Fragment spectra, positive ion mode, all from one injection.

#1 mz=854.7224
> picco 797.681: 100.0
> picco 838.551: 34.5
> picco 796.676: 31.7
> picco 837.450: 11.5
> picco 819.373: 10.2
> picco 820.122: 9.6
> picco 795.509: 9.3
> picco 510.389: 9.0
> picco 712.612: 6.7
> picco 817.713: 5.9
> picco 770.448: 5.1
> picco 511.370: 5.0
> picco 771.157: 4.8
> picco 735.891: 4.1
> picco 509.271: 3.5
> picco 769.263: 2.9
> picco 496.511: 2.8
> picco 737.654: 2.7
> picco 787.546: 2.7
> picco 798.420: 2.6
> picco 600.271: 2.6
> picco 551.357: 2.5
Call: Best ion formula, uncertain: C54H96NO6+. Much of the strong signal is not assigned to this ion. Observed at 17.0 min.

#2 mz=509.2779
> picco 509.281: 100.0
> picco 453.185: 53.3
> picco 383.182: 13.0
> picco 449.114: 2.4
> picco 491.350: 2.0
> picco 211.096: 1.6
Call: Best ion formula, uncertain: C29H43NaO4P+. This ion alone may not settle the call. Observed at 5.5 min.

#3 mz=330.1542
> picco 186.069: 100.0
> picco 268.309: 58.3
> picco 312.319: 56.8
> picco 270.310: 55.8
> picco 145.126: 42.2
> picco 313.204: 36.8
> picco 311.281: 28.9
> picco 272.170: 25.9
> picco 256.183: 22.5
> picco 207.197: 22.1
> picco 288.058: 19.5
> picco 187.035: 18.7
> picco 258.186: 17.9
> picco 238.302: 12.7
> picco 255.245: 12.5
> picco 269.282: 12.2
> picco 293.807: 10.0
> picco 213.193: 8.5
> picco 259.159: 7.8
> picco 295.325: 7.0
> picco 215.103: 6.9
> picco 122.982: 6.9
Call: No confident match or formula. Observed at 19.7 min.

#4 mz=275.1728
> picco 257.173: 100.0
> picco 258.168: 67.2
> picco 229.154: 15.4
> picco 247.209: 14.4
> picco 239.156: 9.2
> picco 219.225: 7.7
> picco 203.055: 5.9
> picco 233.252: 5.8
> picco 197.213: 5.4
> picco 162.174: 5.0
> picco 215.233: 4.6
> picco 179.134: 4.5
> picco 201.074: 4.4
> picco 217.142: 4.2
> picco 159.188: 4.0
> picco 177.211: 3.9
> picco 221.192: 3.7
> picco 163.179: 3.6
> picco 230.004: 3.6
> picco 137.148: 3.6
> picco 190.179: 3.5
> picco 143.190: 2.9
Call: The ion is C14H24N2NaO2+. This ion alone may not settle the call. Much of the strong signal is not assigned to this ion. Observed at 3.0 min.

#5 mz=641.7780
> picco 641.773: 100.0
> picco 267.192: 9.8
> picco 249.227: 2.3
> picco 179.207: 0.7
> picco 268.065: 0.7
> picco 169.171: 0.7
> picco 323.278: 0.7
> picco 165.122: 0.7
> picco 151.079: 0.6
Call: Fragments with one fitting formula: 169.171 C10H21N2+, 165.122 C6H17N2O3+. Observed at 24.9 min.

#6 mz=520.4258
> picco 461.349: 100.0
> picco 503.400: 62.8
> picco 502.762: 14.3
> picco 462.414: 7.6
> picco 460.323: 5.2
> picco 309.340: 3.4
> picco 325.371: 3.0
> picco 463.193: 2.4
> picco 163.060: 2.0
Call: Mass differences fit NH3 to 503.400. Tentative formulas, best first: C34H54N3O+, score 0.73. If right, neutral C34H53N3O, [M+H]+. Assuming C34H54N3O+: fragments: 503.400 C34H51N2O+, 462.414 C33H52N+, 461.349 C31H45N2O+. Observed at 10.1 min.

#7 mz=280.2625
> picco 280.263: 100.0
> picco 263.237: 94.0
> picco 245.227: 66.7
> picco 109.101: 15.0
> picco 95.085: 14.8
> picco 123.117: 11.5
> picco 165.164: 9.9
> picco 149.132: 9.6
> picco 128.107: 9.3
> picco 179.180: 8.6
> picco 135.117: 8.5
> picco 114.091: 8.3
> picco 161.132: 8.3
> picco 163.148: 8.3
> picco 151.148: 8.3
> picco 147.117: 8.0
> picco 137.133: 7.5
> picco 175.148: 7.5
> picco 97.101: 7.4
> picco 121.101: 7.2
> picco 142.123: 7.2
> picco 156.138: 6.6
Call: Best ion formula, uncertain: C18H34NO+. Confidence 0.86. Observed at 8.3 min.
Assigned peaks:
- 280.263: C18H34NO+ (precursor)
- 263.237: C18H31O+ (loss of NH3)
- 245.227: C18H29+ (loss of H2O + NH3)
- 179.180: C13H23+ (loss of C5H11NO)
- 165.164: C12H21+ (loss of C6H13NO)
- 163.148: C12H19+ (loss of C6H15NO)
- 156.138: C9H18NO+ (loss of C9H16)
- 151.148: C11H19+ (loss of C7H15NO)
- 149.132: C11H17+ (loss of C7H17NO)
- 147.117: C11H15+ (loss of C7H19NO)
- 142.123: C8H16NO+ (loss of C10H18)
- 137.133: C10H17+ (loss of C8H17NO)
- 135.117: C10H15+ (loss of C8H19NO)
- 128.107: C7H14NO+ (loss of C11H20)
- 123.117: C9H15+ (loss of C9H19NO)
- 121.101: C9H13+ (loss of C9H21NO)
- 114.091: C6H12NO+ (loss of C12H22)
- 109.101: C8H13+ (loss of C10H21NO)
- 97.101: C7H13+ (loss of C11H21NO)
- 95.085: C7H11+ (loss of C11H23NO)

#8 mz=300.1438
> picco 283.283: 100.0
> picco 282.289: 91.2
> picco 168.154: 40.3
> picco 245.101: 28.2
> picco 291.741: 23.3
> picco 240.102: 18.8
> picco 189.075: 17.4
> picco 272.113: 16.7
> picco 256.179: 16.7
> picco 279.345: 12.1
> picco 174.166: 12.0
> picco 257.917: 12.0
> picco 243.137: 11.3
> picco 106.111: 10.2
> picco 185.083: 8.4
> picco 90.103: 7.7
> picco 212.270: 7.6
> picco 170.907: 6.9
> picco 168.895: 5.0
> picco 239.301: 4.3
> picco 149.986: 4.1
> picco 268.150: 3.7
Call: Mass differences fit C2H4 to 272.113. Fragments with one fitting formula: 90.103 C3H12N3+. Observed at 20.9 min.

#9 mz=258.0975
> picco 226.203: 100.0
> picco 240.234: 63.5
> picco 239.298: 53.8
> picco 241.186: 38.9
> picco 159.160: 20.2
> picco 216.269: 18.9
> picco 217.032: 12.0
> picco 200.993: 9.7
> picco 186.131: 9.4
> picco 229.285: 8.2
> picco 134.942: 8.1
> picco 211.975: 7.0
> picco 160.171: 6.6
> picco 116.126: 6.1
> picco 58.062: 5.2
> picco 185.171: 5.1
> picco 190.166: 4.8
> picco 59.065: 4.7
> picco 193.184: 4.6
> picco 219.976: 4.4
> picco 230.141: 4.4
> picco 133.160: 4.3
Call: Unassigned. Observed at 3.5 min.

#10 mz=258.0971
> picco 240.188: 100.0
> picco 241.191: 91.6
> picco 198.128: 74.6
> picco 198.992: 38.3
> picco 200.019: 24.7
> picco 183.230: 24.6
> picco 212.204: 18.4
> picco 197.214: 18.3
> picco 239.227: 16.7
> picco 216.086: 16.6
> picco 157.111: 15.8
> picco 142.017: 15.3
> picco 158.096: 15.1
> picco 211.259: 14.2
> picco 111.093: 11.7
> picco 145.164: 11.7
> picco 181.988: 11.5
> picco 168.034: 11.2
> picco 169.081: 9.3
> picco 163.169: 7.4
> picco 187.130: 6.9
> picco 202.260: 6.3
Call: Mass differences fit C2H2O to 216.086. Fragments with one fitting formula: 111.093 C6H11N2+. Observed at 32.5 min.

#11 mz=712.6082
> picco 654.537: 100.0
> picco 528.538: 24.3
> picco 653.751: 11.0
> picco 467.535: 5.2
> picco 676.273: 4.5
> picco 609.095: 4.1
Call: Tentative formulas, best first: C42H82NO7+, score 0.36. Observed at 10.0 min.

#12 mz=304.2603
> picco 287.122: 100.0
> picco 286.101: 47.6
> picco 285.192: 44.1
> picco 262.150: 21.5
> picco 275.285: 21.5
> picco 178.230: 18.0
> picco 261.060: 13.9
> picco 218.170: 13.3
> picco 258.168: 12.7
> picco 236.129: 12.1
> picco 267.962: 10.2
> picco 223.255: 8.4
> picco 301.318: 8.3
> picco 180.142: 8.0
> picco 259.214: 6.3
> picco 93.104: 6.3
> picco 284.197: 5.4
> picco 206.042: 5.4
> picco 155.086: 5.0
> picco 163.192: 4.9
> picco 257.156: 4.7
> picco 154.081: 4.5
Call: The ion is C18H35NNaO+. This ion alone may not settle the call. Observed at 9.5 min.

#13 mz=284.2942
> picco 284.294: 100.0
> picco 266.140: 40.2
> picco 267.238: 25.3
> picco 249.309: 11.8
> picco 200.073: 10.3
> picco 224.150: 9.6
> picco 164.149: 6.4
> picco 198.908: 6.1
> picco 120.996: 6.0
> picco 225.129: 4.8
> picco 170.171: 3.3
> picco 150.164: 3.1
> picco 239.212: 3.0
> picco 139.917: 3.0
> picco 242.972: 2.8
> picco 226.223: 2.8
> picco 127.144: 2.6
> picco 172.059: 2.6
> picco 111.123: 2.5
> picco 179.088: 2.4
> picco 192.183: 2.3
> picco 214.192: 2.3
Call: Best ion formula, uncertain: C18H38NO+. Observed at 13.8 min.

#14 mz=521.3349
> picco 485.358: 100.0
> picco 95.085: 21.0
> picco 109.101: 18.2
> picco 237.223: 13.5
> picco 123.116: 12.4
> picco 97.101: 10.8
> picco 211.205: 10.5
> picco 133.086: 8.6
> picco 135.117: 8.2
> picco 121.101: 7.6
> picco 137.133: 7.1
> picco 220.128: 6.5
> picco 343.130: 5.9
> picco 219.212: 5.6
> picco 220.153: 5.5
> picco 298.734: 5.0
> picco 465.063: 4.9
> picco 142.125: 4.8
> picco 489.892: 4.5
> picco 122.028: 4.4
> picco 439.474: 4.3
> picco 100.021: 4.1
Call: Mass differences fit HCl to 485.358. Fragments with one fitting formula: 137.133 C10H17+, 97.101 C7H13+. Observed at 3.4 min.

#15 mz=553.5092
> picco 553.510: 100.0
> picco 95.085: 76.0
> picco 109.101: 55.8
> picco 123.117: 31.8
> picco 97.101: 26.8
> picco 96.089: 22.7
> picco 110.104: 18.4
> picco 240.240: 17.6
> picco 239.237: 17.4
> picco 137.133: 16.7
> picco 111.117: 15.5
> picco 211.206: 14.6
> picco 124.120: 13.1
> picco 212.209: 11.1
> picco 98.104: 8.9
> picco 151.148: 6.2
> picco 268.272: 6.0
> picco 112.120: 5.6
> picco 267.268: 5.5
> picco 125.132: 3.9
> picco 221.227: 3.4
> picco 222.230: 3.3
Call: Best ion formula, uncertain: C35H67O4+. Observed at 23.2 min.

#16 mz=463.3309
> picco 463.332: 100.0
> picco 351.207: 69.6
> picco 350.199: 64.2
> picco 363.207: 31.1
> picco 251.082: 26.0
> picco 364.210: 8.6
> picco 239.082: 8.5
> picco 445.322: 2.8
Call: Tentatively 1,4-bis(octylamino)anthracene-9,10-dione, CCCCCCCCNc1ccc(NCCCCCCCC)c2c1C(=O)c1ccccc1C2=O or a related isomer (C30H42N2O2, [M+H]+). Likely class: Anthracenes. Confidence 0.52. Observed at 18.1 min.
Assigned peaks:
- 463.332: C30H43N2O2+ (precursor)
- 445.322: C30H41N2O+ (loss of H2O)
- 363.207: C23H27N2O2+ (loss of C7H16)
- 351.207: C22H27N2O2+ (loss of C8H16)
- 251.082: C15H11N2O2+
- 239.082: C14H11N2O2+
Candidates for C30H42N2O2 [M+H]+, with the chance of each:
- 1,4-bis(octylamino)anthracene-9,10-dione, CCCCCCCCNc1ccc(NCCCCCCCC)c2c1C(=O)c1ccccc1C2=O (0.26)
- 1,4-bis(2-ethylhexylamino)anthracene-9,10-dione, CCCCC(CC)CNc1ccc(NCC(CC)CCCC)c2c1C(=O)c1ccccc1C2=O (0.26)
- none of these (0.48)

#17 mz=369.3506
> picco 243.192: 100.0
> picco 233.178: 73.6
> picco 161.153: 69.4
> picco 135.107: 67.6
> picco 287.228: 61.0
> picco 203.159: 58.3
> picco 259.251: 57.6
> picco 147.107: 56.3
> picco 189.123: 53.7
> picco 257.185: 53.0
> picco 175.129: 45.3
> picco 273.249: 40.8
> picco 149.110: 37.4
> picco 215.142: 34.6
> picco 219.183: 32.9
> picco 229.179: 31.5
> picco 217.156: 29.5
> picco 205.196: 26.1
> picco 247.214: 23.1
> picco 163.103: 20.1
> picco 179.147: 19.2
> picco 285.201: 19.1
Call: The ion is C27H45+. A better scan would help confirm this. Much of the strong signal is not assigned to this ion. Observed at 26.2 min.

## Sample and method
Mass spectrometer: LTQ Velos ETD
Sample: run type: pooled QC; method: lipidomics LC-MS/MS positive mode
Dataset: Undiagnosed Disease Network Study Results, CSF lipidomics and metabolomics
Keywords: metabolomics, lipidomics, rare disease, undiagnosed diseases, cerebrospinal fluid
